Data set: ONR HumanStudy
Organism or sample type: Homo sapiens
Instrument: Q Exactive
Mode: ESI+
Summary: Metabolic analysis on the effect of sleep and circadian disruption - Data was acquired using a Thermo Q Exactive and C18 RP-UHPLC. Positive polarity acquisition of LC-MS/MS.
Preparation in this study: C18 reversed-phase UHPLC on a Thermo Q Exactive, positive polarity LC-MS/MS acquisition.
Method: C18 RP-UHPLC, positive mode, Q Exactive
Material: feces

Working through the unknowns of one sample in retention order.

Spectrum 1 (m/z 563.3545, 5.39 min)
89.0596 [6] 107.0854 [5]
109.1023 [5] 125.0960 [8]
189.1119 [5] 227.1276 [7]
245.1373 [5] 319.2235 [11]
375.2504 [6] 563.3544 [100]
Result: C30H52NaO8+; most likely C30H52O8 as [M+Na]+. No structure assigned. Another ion of the same compound would help confirm this.
Annotated peaks: 107.0854 = C8H11+; 109.1023 = C8H13+; 189.1119 = C9H17O4+; 227.1276 = C12H19O4+; 319.2235 = C18H32NaO3+; 563.3544 = precursor

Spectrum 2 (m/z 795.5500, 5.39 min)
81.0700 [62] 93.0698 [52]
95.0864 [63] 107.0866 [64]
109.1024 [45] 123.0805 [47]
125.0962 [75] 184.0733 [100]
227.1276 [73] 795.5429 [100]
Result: Small ions: 107.0866 C8H11+, 95.0864 C7H11+, 93.0698 C7H9+, 81.0700 C6H9+.

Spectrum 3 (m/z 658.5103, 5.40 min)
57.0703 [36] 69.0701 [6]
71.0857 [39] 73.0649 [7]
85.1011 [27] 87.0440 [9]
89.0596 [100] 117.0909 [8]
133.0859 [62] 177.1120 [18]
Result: [M+NH4]+ of C33H68O11; a weak lead is C13-Alcohol-10-ethoxylate, CCCCCCCCCCCCCOCCOCCOCCOCCOCCOCCOCCOCCOCCOCCO or something close to it.
Annotated peaks: 57.0703 = C4H9+; 69.0701 = C5H9+; 71.0857 = C5H11+; 73.0649 = C4H9O+; 85.1011 = C6H13+; 87.0440 = C4H7O2+; 89.0596 = C4H9O2+; 117.0909 = C6H13O2+; 133.0859 = C6H13O3+; 177.1120 = C8H17O4+
Structure candidates for C33H68O11 [M+NH4]+, most likely first: C13-Alcohol-10-ethoxylate, CCCCCCCCCCCCCOCCOCCOCCOCCOCCOCCOCCOCCOCCOCCO 38%; CC(C)CCCCCCCCCCOCCOCCOCCOCCOCCOCCOCCOCCOCCOCCO 4%; not listed 58%
